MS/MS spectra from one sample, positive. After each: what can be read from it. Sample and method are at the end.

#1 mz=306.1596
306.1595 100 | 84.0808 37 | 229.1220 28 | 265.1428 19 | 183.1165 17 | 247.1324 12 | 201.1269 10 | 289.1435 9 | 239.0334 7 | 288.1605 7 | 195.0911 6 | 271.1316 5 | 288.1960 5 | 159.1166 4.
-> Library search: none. Formula: undetermined. Fragments with one fitting formula: 84.0808 C5H10N+. Often a marker: 84.0808 (lysine or pipecolate immonium); isomers are possible. Observed at 361 s.

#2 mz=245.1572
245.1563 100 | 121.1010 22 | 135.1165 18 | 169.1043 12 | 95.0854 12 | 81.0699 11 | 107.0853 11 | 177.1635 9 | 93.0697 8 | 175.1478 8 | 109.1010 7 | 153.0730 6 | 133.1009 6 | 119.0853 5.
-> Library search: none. Ranked ion formulas (unconfirmed): C13H25O2S+, score 0.60. Under C13H25O2S+: assigned ions: 177.1635 C13H21+, 175.1478 C13H19+, 169.1043 C10H17S+, 135.1165 C10H15+, 119.0853 C9H11+, 109.1010 C8H13+, 107.0853 C8H11+, 95.0854 C7H11+, 93.0697 C7H9+, 81.0699 C6H9+. Observed at 380 s.

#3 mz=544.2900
265.1429 100 (C15H21O4+) | 229.1219 78 (C15H17O2+) | 282.1691 47 (C15H24NO4+) | 245.1169 40 (C15H17O3+) | 247.1323 34 (C15H19O3+) | 183.1165 30 (C14H15+) | 263.1273 22 (C15H19O4+) | 280.1536 20 (C15H22NO4+) | 227.1065 19 (C15H15O2+) | 201.1270 18 (C14H17O+) | 199.1114 16 (C14H15O+) | 181.1007 15 (C14H13+) | 211.1118 8 (C15H15O+) | 173.0958 6 (C12H13O+).
-> Best ion formula, uncertain: C30H42NO8+. Confidence 0.84. Observed at 357 s.

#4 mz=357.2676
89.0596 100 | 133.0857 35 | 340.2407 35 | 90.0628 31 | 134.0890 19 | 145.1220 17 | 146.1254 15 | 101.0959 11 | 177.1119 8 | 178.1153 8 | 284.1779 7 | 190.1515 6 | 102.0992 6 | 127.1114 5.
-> [M+NH4]+ of C16H34O7; best candidate, uncertain: CCCCOCCOCCOCCOCCOCCOCCO. What was isolated is the M+1 isotope of that ion. Confidence 0.50. Observed at 361 s.

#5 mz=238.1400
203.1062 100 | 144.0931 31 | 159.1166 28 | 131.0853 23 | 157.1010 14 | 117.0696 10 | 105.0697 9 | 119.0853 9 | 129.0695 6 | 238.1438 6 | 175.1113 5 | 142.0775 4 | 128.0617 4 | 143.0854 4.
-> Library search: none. Formula: undetermined. Observed at 348 s.

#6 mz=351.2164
153.0908 100 (C9H13O2+) | 99.0439 99 (C5H7O2+) | 211.1317 79 (C12H19O3+) | 109.0647 72 (C7H9O+) | 193.1219 62 (C12H17O2+) | 351.2159 56 (precursor) | 107.0854 54 (C8H11+) | 315.1949 54 (C20H27O3+ (loss of 2 H2O)) | 333.1682 51 | 123.0802 50 (C8H11O+) | 333.2057 49 (C20H29O4+ (loss of H2O)) | 133.1009 49 | 135.0802 46 (C9H11O+) | 149.0960 45 (C10H13O+).
-> Likely formula C20H30O5 ([M+H]+, ion C20H31O5+). Confidence 0.72. Observed at 382 s.

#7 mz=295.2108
89.0596 100 (C4H9O2+) | 133.0856 31 | 101.0959 14 (C6H13O+) | 145.1220 12 (C8H17O2+) | 277.1430 8 | 231.1373 8 | 259.1325 5 | 107.0853 5 (C8H11+) | 177.1119 5 (C8H17O4+) | 217.1219 4 | 239.1485 4 (C10H23O6+ (loss of C4H8)) | 95.0853 4 (C7H11+) | 83.0855 4 (C6H11+) | 175.1115 4.
-> [M+H]+ of C14H30O6; a weak lead is 2-[2-[2-[2-(2-butoxyethoxy)ethoxy]ethoxy]ethoxy]ethanol, CCCCOCCOCCOCCOCCOCCO or something close to it. Confidence 0.50. Observed at 351 s.
Possible structures for C14H30O6 [M+H]+ (probability): 2-[2-[2-[2-(2-butoxyethoxy)ethoxy]ethoxy]ethoxy]ethanol, CCCCOCCOCCOCCOCCOCCO: 41% | other: 59%

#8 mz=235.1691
235.1697 100 (precursor) | 217.1234 90 | 217.0863 68 | 207.1376 64 (C13H19O2+ (loss of C2H4)) | 189.0907 61 | 217.1580 59 (C15H21O+ (loss of H2O)) | 175.1114 52 (C12H15O+ (loss of C3H8O)) | 189.1271 52 (C13H17O+ (loss of C2H6O)) | 119.0853 47 (C9H11+) | 133.1010 44 | 159.1166 44 | 161.0959 43 (C11H13O+ (loss of C4H10O)) | 147.1166 42 | 107.0854 41 (C8H11+).
-> The ion is C15H23O2+. Confidence 1.00. Observed at 401 s.

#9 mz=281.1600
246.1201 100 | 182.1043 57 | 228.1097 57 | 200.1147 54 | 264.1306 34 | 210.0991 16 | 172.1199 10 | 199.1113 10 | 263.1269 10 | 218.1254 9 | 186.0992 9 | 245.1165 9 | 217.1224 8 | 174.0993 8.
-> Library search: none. Formula: undetermined. Observed at 355 s.

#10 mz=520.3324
143.0701 100 (C7H11O3+) | 89.0596 76 (C4H9O2+) | 99.0439 55 (C5H7O2+) | 87.0440 38 (C4H7O2+) | 133.0857 36 | 407.2268 31 (C19H35O9+) | 125.0595 21 (C7H9O2+) | 520.3358 20 (precursor) | 101.0596 17 (C5H9O2+) | 103.0752 17 (C5H11O2+) | 113.0595 14 (C6H9O2+) | 131.0700 10 (C6H11O3+) | 392.2273 9 | 111.0438 9 (C6H7O2+).
-> Likely formula C22H46O12 ([M+NH4]+, ion C22H50NO12+). Confidence 0.81. Observed at 341 s.
Possible structures for C22H46O12 [M+NH4]+ (probability): undecaethylene glycol, OCCOCCOCCOCCOCCOCCOCCOCCOCCOCCOCCO: 10% | other: 90%

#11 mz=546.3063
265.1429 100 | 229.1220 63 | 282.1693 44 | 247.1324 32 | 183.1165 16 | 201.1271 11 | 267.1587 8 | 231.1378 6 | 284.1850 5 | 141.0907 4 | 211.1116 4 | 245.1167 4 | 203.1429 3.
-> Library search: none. Ranked ion formulas (unconfirmed): C30H44NO8+, score 0.55. Under C30H44NO8+: fragments: 284.1850 C15H26NO4+, 282.1693 C15H24NO4+, 267.1587 C15H23O4+, 265.1429 C15H21O4+, 247.1324 C15H19O3+, 231.1378 C15H19O2+, 229.1220 C15H17O2+, 211.1116 C15H15O+, 201.1271 C14H17O+, 183.1165 C14H15+, 141.0907 C8H13O2+. Observed at 357 s.

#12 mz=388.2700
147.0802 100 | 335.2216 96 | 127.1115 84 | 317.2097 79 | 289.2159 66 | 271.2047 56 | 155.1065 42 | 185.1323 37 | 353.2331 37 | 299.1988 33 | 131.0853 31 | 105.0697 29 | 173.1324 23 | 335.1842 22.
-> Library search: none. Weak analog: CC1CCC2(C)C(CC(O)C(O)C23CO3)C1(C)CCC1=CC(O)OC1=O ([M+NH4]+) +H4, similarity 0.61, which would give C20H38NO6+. Ranked ion formulas (unconfirmed): C20H38NO6+, score 0.12. Losses from the precursor: H2O + NH3 to 353.2331. Fragments with one fitting formula: 173.1324 C13H17+, 155.1065 C9H15O2+, 131.0853 C10H11+, 127.1115 C8H15O+, 105.0697 C8H9+. Observed at 385 s.

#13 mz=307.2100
115.0752 100 (C6H11O2+) | 97.0647 29 (C6H9O+) | 117.0908 13 (C6H13O2+) | 289.1433 12 | 243.1373 9 | 271.1327 7 | 261.1484 7 | 81.0699 6 (C6H9+) | 119.0853 6 (C9H11+) | 145.1010 6 | 289.1078 5 | 109.0647 5 (C7H9O+) | 107.0854 5 (C8H11+) | 187.1114 5.
-> Likely formula C15H30O6 ([M+H]+, ion C15H31O6+). Confidence 0.83. Observed at 329 s.

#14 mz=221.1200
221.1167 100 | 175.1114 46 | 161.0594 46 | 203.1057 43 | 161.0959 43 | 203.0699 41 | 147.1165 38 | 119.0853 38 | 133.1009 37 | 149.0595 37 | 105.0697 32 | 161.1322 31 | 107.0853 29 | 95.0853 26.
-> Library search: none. Formula: undetermined. Observed at 364 s.

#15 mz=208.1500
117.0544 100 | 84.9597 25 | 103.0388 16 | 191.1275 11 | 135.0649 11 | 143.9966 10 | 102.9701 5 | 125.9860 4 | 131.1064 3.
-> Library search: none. Formula: undetermined. Observed at 412 s.

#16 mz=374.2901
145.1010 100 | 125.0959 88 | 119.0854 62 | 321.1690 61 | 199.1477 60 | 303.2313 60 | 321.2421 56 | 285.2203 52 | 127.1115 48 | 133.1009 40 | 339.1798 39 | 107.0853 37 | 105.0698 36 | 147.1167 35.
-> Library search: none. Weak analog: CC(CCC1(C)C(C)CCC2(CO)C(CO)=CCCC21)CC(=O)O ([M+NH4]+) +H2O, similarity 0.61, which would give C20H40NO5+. Ranked ion formulas (unconfirmed): C20H40NO5+, score 0.63. Under C20H40NO5+: fragment formulas: 321.2421 C20H33O3+, 303.2313 C20H31O2+, 285.2203 C20H29O+, 199.1477 C15H19+, 127.1115 C8H15O+, 125.0959 C8H13O+, 119.0854 C9H11+, 107.0853 C8H11+, 105.0698 C8H9+. Observed at 376 s.

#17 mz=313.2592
313.2589 100 (precursor) | 212.1754 30 (C11H22N3O+) | 152.1432 17 (C10H18N+) | 254.2109 16 (C15H28NO2+ (loss of CH5N3)) | 93.0697 15 (C7H9+) | 121.1010 15 | 170.1537 14 (C10H20NO+) | 296.2323 13 (C16H30N3O2+ (loss of NH3)) | 239.1178 12 | 253.2268 12 (C15H29N2O+ (loss of CH4N2O)) | 95.0854 11 (C7H11+) | 107.0853 10 (C8H11+) | 249.1476 9 | 169.0856 8.
-> Likely formula C16H32N4O2 ([M+H]+, ion C16H33N4O2+). This scan alone may not settle the call. Confidence 0.85. Observed at 389 s.

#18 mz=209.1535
191.1062 100 | 163.1114 96 (C11H15O+ (loss of C2H6O)) | 149.0959 92 (C10H13O+ (loss of C3H8O)) | 109.0646 90 (C7H9O+) | 107.0853 83 (C8H11+) | 209.1527 80 (precursor) | 191.1426 78 (C13H19O+ (loss of H2O)) | 151.1115 75 (C10H15O+ (loss of C3H6O)) | 95.0490 75 (C6H7O+) | 167.1427 72 (C11H19O+ (loss of C2H2O)) | 145.1009 71 | 121.1009 68 | 153.0907 63 (C9H13O2+ (loss of C4H8)) | 93.0697 53 (C7H9+).
-> The ion is C13H21O2+. Confidence 1.00. Observed at 335 s.

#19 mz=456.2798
131.0701 100 (C6H11O3+) | 189.1119 15 (C9H17O4+) | 103.0752 14 (C5H11O2+) | 115.0752 11 (C6H11O2+) | 117.0908 8 (C6H13O2+) | 117.0545 6 (C5H9O3+) | 175.1330 3 | 113.0595 3 | 97.0647 3 | 247.1531 3.
-> Likely formula C20H38O10 ([M+NH4]+, ion C20H42NO10+). Confidence 0.78. Observed at 408 s.

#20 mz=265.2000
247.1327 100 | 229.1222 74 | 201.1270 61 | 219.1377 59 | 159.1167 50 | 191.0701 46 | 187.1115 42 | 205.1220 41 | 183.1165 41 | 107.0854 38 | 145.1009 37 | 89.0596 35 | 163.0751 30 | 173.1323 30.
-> Best ion formula, uncertain: C13H29O5+. This scan alone may not settle the call. Much of the strong signal is not assigned to this ion. Observed at 375 s.

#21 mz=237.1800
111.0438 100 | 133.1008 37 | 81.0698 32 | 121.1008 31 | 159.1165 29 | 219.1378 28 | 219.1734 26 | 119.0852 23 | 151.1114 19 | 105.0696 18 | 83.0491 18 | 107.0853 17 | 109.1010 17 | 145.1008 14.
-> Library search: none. Formula: undetermined. Observed at 415 s.

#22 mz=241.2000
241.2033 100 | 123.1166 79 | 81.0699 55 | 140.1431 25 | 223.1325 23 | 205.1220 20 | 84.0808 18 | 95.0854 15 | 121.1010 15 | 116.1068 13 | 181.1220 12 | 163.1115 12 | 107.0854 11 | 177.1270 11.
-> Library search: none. Formula: undetermined. Fragments with one fitting formula: 123.1166 C9H15+, 116.1068 C6H14NO+, 95.0854 C7H11+, 81.0699 C6H9+. Observed at 371 s.

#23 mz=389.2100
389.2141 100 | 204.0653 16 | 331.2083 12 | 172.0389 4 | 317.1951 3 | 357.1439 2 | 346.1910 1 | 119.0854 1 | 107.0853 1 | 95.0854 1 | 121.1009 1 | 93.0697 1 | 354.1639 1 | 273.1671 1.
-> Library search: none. Formula: undetermined. Fragments with one fitting formula: 119.0854 C9H11+, 107.0853 C8H11+, 95.0854 C7H11+, 93.0697 C7H9+. Observed at 349 s.

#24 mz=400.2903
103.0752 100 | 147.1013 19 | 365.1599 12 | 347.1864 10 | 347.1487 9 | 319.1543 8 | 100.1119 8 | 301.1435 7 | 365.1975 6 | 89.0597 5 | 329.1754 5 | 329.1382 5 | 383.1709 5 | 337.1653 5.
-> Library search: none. Formula: undetermined. Fragments with one fitting formula: 147.1013 C7H15O3+, 103.0752 C5H11O2+, 100.1119 C6H14N+, 89.0597 C4H9O2+. Observed at 332 s.

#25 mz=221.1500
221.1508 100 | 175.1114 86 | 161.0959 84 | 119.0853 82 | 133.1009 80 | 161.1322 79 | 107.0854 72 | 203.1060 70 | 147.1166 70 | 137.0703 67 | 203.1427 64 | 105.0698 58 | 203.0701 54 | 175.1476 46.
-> Likely formula C12H22O2 ([M+Na]+, ion C12H22NaO2+). Observed at 369 s.

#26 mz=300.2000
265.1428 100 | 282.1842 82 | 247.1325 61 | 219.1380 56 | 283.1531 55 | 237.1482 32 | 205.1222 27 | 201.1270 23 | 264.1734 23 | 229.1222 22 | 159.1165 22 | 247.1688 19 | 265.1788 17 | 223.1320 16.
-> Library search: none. Formula: undetermined. Observed at 376 s.

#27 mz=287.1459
287.1457 100 (precursor) | 128.0816 18 | 107.0854 14 (C8H11+) | 95.0853 13 (C7H11+) | 145.1010 13 | 81.0699 12 (C6H9+) | 233.1532 11 | 159.1168 11 | 119.0853 11 (C9H11+) | 181.0493 11 | 205.1216 11 | 191.1063 11 (C12H15O2+ (loss of H9NaO4)) | 93.0697 11 (C7H9+) | 109.1010 10 (C8H13+).
-> Likely formula C12H24O6 ([M+Na]+, ion C12H24NaO6+). Another ion of the same compound would help confirm this. Confidence 0.88. Observed at 351 s.

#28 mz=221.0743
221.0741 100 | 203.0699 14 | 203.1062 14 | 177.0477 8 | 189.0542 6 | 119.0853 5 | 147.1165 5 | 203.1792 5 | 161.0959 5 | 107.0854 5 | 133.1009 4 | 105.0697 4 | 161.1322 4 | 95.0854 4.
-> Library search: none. Formula: undetermined. Fragments with one fitting formula: 119.0853 C9H11+, 107.0854 C8H11+, 105.0697 C8H9+, 95.0854 C7H11+. Observed at 404 s.

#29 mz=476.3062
143.0701 100 (C7H11O3+) | 99.0439 57 (C5H7O2+) | 89.0596 57 (C4H9O2+) | 363.2009 39 (C17H31O8+) | 87.0440 37 (C4H7O2+) | 133.0857 34 | 476.3112 23 (precursor) | 125.0595 20 (C7H9O2+) | 101.0596 17 (C5H9O2+) | 131.0701 16 (C6H11O3+) | 275.1481 15 | 103.0751 12 (C5H11O2+) | 113.0594 11 (C6H9O2+) | 348.2009 9.
-> Likely formula C20H42O11 ([M+NH4]+, ion C20H46NO11+). Confidence 0.80. Observed at 330 s.
Possible structures for C20H42O11 [M+NH4]+ (probability): decaethylene glycol, OCCOCCOCCOCCOCCOCCOCCOCCOCCOCCO: 12% | other: 88%
